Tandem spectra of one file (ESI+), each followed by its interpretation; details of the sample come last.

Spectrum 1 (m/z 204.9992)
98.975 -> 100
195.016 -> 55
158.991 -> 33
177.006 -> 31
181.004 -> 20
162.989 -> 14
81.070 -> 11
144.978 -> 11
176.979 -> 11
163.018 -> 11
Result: Best ion formula, uncertain: C6H6ClN2O4+. This scan alone may not settle the call. Confidence 0.65. Observed at 1.4 min.
Annotated peaks: m/z 98.975 C3ClN2+; m/z 144.978 C4H2ClN2O2+ (C2H4O2 lost); m/z 162.989 C4H4ClN2O3+ (C2H2O lost); m/z 177.006 C5H6ClN2O3+ (CO lost)

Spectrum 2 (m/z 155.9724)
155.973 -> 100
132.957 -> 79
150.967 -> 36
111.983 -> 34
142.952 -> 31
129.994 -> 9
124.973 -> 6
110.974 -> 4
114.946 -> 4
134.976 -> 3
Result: Reads as inorganic or metal-containing ion. Confidence 0.80. Observed at 1.4 min.

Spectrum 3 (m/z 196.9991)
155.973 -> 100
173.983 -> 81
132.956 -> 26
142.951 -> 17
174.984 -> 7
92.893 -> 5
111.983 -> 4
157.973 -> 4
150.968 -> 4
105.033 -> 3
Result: Reads as inorganic or metal-containing ion. Confidence 0.80. Observed at 1.4 min.

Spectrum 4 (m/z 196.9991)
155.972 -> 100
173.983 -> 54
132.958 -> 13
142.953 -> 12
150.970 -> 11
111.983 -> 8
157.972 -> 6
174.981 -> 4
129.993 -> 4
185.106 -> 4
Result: Reads as inorganic or metal-containing ion. Confidence 0.80. Observed at 1.4 min.

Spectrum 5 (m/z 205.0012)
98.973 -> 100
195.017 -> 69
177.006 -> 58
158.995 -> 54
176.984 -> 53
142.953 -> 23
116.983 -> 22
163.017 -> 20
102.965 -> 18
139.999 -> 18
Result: Reads as inorganic or metal-containing ion. Confidence 0.80. Observed at 1.4 min.

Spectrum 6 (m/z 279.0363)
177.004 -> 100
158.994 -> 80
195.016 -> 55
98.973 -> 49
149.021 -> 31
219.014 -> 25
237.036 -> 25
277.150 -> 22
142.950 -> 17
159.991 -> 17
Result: Losses from the precursor: C2H4O2 to 219.014, C6H12O6 to 98.973. Observed at 1.4 min.

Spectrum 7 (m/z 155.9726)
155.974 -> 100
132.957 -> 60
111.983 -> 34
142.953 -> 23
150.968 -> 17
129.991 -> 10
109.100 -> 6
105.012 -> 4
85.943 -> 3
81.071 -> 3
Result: Reads as inorganic or metal-containing ion. Confidence 0.80. Observed at 1.4 min.

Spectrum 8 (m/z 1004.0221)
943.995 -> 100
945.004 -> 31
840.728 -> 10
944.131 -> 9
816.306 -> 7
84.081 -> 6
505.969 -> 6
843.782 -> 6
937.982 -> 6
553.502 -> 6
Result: Losses from the precursor: C2H4O2 to 943.995. Observed at 1.4 min.

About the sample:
Organism: Mus musculus
Instrument: maXis
Sample: health: autism spectrum disorder model
Project: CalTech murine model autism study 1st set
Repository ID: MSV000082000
